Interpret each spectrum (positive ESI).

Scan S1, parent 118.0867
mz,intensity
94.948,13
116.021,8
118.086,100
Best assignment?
Best ion formula, uncertain: C5H12NO2+. A better scan would help confirm this. Retention time: 525 s.

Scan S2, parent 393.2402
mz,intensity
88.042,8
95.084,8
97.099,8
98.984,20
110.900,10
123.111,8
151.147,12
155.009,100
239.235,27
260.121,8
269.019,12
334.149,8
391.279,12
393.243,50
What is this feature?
Best ion formula, uncertain: C19H38O6P+. A better scan would help confirm this. Retention time: 503 s.
Assigned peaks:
- 98.984 H4O4P+
- 155.009 C3H8O5P+
- 393.243 C19H38O6P+ (precursor)

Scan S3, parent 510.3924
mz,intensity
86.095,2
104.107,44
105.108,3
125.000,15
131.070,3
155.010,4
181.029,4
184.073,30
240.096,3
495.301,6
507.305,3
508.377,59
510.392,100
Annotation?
Composition C26H57NO6P+; not identified further. Class: Glycerophospholipids. Retention time: 526 s.
Assigned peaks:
- 104.107 C5H14NO+
- 125.000 C2H6O4P+
- 131.070 C6H11O3+
- 155.010 C3H8O5P+
- 184.073 C5H15NO4P+
- 510.392 C26H57NO6P+ (precursor)

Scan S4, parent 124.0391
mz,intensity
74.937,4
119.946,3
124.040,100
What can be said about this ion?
Composition C6H6NO2+; not identified further. A better scan would help confirm this. Retention time: 526 s.

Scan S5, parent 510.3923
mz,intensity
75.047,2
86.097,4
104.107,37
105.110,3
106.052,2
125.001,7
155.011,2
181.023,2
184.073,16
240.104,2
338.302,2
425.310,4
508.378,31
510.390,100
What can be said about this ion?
C26H57NO6P+; most likely C26H56NO6P as [M+H]+. No structure assigned. A better scan would help confirm this. Retention time: 525 s.
Assigned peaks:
- 86.097 C5H12N+
- 104.107 C5H14NO+
- 155.011 C3H8O5P+
- 184.073 C5H15NO4P+
- 510.390 C26H57NO6P+ (precursor)

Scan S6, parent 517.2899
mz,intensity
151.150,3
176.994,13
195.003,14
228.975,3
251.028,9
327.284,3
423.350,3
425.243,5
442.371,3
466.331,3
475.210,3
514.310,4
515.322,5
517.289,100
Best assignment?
Best ion formula, uncertain: C24H47NaO8P+. Retention time: 520 s.

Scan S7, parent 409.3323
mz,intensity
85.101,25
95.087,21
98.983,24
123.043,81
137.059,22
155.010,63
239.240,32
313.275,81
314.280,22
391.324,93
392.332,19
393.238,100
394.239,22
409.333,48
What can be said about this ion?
Best ion formula, uncertain: C25H45O4+. A better scan would help confirm this. Retention time: 501 s.

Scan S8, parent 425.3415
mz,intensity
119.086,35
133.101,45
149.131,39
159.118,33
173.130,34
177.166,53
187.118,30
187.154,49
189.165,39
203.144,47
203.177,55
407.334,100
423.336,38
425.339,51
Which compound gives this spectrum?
Composition C29H45O2+; not identified further. Some main peaks are unassigned, so the spectrum may be mixed. Retention time: 525 s.

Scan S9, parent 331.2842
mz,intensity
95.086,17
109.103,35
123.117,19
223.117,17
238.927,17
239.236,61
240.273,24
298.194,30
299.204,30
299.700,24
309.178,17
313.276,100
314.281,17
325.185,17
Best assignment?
Composition C19H39O4+; not identified further. Some main peaks are unassigned, so the spectrum may be mixed. Retention time: 504 s.

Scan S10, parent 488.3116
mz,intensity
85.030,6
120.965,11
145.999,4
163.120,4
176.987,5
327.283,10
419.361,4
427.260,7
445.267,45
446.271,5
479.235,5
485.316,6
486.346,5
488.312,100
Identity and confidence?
Tentatively the lipid LPE O-18:1 (C23H48NO6P, [M+Na]+). Retention time: 522 s.
Assigned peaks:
- 145.999 C4H5NO3P+
- 427.260 C21H41NaO5P+ loss of C2H7NO
- 445.267 C21H43NaO6P+ loss of C2H5N
- 488.312 C23H48NNaO6P+ (precursor)

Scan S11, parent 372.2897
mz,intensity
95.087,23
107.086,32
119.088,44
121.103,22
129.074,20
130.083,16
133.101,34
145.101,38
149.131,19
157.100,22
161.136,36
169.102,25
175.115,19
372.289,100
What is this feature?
Composition C24H38NO2+; not identified further. Retention time: 515 s.

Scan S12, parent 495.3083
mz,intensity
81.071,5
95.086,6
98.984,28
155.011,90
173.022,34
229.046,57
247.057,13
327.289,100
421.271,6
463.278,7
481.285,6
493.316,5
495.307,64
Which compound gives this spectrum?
Likely the lipid LPG O-18:2 (C24H47O8P, [M+H]+). Retention time: 515 s.
Assigned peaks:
- 95.086 C7H11+
- 98.984 H4O4P+
- 155.011 C3H8O5P+
- 173.022 C3H10O6P+
- 229.046 C6H14O7P+
- 247.057 C6H16O8P+
- 327.289 C20H39O3+
- 421.271 C21H42O6P+ loss of C3H6O2
- 495.307 C24H48O8P+ (precursor)

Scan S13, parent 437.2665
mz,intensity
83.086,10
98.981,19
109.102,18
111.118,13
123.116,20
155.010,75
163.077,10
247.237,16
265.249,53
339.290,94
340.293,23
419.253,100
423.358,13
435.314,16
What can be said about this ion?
C21H42O7P+; most likely C21H41O7P as [M+H]+. No structure assigned. A better scan would help confirm this. Retention time: 526 s.
Assigned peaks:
- 83.086 C6H11+
- 123.116 C9H15+
- 155.010 C3H8O5P+
- 339.290 C21H39O3+ loss of H3PO4
- 419.253 C21H40O6P+ loss of H2O

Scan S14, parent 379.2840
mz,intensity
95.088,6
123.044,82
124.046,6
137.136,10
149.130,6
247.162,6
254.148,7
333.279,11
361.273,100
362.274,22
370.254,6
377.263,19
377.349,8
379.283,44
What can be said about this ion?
Composition C23H39O4+; not identified further. A better scan would help confirm this. Retention time: 509 s.
Assigned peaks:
- 123.044 C7H7O2+
- 333.279 C22H37O2+ loss of CH2O2
- 361.273 C23H37O3+ loss of H2O
- 379.283 C23H39O4+ (precursor)

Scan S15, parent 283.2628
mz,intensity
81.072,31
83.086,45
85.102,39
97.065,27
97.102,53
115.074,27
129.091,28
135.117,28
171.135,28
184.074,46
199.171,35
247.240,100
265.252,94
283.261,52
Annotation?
Precursor loses H2O to 265.252. By mass alone: 129.091 C7H13O2+, 97.102 C7H13+, 85.102 C6H13+, 83.086 C6H11+. Formula: undetermined. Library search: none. Retention time: 510 s.

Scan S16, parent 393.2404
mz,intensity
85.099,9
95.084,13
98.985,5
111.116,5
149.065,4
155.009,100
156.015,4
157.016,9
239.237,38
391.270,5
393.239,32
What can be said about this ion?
Best ion formula, uncertain: C19H38O6P+. A better scan would help confirm this. Retention time: 502 s.

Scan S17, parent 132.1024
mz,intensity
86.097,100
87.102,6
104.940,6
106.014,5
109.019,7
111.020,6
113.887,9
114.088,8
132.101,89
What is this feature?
C6H14NO2+; most likely C6H13NO2 as [M+H]+. No structure assigned. Class: Carboxylic acids and derivatives. A better scan would help confirm this. Retention time: 526 s.
Assigned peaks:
- 86.097 C5H12N+ loss of CH2O2
- 132.101 C6H14NO2+ (precursor)
Possible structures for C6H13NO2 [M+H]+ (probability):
- Leucine, CC(C)CC(N)C(=O)O, p=0.47
- Isoleucine, CCC(C)C(N)C(=O)O, p=0.06
- none of these, p=0.47

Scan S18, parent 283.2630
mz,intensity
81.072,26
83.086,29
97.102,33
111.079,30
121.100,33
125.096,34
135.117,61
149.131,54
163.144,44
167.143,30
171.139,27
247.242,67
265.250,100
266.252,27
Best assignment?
Precursor loses 2 H2O to 247.242. By mass alone: 171.139 C10H19O2+, 97.102 C7H13+, 83.086 C6H11+. Formula: undetermined. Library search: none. Retention time: 513 s.

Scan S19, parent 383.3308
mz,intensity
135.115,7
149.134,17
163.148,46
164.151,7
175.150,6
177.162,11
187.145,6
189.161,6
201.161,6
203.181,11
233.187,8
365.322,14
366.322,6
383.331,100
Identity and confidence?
Best ion formula, uncertain: C27H43O+. A better scan would help confirm this. Retention time: 516 s.

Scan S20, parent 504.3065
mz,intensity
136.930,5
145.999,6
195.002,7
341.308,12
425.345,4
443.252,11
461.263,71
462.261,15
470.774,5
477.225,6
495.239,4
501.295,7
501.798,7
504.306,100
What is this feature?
Tentatively the lipid LPE 18:0 (C23H48NO7P, [M+Na]+). Retention time: 504 s.
Assigned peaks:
- 145.999 C4H5NO3P+
- 195.002 C3H9NaO6P+
- 443.252 C21H41NaO6P+ loss of C2H7NO
- 461.263 C21H43NaO7P+ loss of C2H5N
- 462.261 C20H42NNaO7P+ loss of C3H6
- 504.306 C23H48NNaO7P+ (precursor)

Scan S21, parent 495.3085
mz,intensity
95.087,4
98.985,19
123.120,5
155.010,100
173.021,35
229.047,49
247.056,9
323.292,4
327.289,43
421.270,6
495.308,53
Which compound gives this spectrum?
Likely the lipid LPG O-18:2 (C24H47O8P, [M+H]+). Retention time: 516 s.
Assigned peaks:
- 98.985 H4O4P+
- 155.010 C3H8O5P+
- 173.021 C3H10O6P+
- 229.047 C6H14O7P+
- 327.289 C20H39O3+
- 421.270 C21H42O6P+ loss of C3H6O2
- 495.308 C24H48O8P+ (precursor)

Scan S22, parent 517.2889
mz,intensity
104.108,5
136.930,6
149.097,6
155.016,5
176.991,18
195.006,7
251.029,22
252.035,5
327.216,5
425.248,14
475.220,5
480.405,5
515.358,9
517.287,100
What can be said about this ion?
Best ion formula, uncertain: C24H47NaO8P+. Retention time: 521 s.

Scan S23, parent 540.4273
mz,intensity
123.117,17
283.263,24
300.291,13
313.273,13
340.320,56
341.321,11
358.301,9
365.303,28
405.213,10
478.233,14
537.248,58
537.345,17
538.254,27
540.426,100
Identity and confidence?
Best ion formula, uncertain: C31H58NO6+. Retention time: 525 s.

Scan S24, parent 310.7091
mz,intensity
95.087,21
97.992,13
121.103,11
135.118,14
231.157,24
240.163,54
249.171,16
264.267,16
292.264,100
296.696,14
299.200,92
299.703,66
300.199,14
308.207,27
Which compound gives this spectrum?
Formula: undetermined. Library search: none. Retention time: 517 s.

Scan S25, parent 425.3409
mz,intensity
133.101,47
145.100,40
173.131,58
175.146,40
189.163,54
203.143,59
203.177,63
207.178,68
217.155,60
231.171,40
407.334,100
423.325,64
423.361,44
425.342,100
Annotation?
Composition C29H45O2+; not identified further. Retention time: 524 s.

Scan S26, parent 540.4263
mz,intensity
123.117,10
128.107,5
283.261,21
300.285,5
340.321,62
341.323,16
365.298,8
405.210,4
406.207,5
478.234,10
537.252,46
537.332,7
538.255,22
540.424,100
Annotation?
Best ion formula, uncertain: C31H58NO6+. A better scan would help confirm this. Retention time: 524 s.

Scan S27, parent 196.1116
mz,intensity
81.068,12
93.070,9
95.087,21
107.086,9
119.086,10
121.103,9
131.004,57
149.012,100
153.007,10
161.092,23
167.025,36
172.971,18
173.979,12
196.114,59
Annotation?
By mass alone: 119.086 C9H11+, 107.086 C8H11+. Formula: undetermined. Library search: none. Retention time: 509 s.

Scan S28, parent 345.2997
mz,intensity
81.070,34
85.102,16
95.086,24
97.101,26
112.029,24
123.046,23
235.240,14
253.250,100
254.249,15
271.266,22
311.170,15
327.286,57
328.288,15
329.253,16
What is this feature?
Composition C20H41O4+; not identified further. Retention time: 524 s.

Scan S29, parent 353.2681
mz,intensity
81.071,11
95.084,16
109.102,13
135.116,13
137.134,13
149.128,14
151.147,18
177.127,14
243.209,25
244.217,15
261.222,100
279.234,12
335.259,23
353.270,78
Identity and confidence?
Tentatively the lipid MG 18:3 (C21H36O4, [M+H]+). Retention time: 509 s.
Assigned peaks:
- 81.071 C6H9+
- 109.102 C8H13+
- 135.116 C10H15+
- 151.147 C11H19+
- 177.127 C12H17O+
- 243.209 C18H27+
- 244.217 C18H28+•
- 261.222 C18H29O+ loss of C3H8O3
- 335.259 C21H35O3+ loss of H2O
- 353.270 C21H37O4+ (precursor)

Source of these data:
Organism: Mus musculus
Acquired on: maXis
Sample metadata: genotype: wild type; antibiotics: none; method: reverse phase C18, ESI positive, maXis Impact HD; treatment: normal chow diet; extract: ethanol-water (9:1); time: 6 months; strain: C57Bl/6; material: feces
Data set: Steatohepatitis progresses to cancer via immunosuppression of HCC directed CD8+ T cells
